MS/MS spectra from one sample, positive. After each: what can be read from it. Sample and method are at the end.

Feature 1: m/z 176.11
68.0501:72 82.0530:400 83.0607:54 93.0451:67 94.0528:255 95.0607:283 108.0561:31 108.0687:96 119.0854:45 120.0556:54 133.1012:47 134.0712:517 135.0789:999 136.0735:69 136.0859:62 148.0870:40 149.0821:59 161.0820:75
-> No formula scored well. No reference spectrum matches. tR 610 s.

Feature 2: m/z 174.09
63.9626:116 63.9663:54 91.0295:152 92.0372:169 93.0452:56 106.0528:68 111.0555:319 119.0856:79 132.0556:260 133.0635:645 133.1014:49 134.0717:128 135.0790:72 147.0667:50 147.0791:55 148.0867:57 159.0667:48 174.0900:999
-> Small ions: 159.0667 C8H7N4+, 147.0667 C7H7N4+, 134.0717 C7H8N3+, 132.0556 C7H6N3+, 119.0856 C9H11+. No formula scored well. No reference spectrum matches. tR 611 s.

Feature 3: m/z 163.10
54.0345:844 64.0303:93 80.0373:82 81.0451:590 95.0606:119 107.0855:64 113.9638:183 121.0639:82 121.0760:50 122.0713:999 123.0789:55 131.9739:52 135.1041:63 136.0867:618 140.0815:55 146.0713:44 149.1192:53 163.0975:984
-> Small ions: 107.0855 C8H11+, 95.0606 C5H7N2+, 81.0451 C4H5N2+. No formula scored well. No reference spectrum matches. tR 612 s.

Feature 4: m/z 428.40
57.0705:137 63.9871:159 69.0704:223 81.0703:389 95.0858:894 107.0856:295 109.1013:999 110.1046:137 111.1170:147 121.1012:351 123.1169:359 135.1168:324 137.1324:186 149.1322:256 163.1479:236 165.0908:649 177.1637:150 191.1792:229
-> Small ions: 163.1479 C12H19+, 149.1322 C11H17+, 137.1324 C10H17+, 135.1168 C10H15+, 123.1169 C9H15+, 111.1170 C8H15+, 109.1013 C8H13+, 107.0856 C8H11+, 95.0858 C7H11+, 81.0703 C6H9+, 69.0704 C5H9+. No formula scored well. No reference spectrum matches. tR 612 s.

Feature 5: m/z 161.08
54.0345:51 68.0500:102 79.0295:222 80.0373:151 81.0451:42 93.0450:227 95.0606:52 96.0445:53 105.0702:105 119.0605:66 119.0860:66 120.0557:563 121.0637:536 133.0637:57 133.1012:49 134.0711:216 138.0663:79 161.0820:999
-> Small ions: 96.0445 C5H6NO+, 95.0606 C5H7N2+, 93.0450 C5H5N2+, 81.0451 C4H5N2+, 79.0295 C4H3N2+, 68.0500 C4H6N+. No formula scored well. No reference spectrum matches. tR 611 s.

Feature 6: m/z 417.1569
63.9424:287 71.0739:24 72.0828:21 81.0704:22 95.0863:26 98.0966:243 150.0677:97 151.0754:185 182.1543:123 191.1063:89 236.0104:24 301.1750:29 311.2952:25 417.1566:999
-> Small ions: 98.0966 C6H12N+, 81.0704 C6H9+. No formula scored well. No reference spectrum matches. tR 611 s.

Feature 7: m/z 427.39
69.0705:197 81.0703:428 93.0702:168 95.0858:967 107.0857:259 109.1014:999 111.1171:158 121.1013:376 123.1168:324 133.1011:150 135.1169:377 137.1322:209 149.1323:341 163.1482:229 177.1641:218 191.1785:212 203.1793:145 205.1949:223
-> Small ions: 163.1482 C12H19+, 149.1323 C11H17+, 137.1322 C10H17+, 135.1169 C10H15+, 133.1011 C10H13+, 123.1168 C9H15+, 111.1171 C8H15+, 109.1014 C8H13+, 107.0857 C8H11+, 95.0858 C7H11+, 93.0702 C7H9+, 81.0703 C6H9+. No formula scored well. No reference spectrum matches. tR 611 s.

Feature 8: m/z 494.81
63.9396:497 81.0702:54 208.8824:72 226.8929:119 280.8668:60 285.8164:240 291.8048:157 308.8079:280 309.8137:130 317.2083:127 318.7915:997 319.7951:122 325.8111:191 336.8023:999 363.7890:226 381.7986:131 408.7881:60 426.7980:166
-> Reads as inorganic or metal-containing ion. tR 612 s.

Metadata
Source: Euphorbiaceae
Instrument: Q-Exactive Plus
Preparation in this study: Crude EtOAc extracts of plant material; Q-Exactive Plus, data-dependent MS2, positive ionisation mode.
Extract: ethyl acetate
Setting: New Caledonia
Material: plant crude extract
Method: Q-Exactive Plus, ddMS2, positive mode
Project: New Caledonian Euphorbiaceae part1
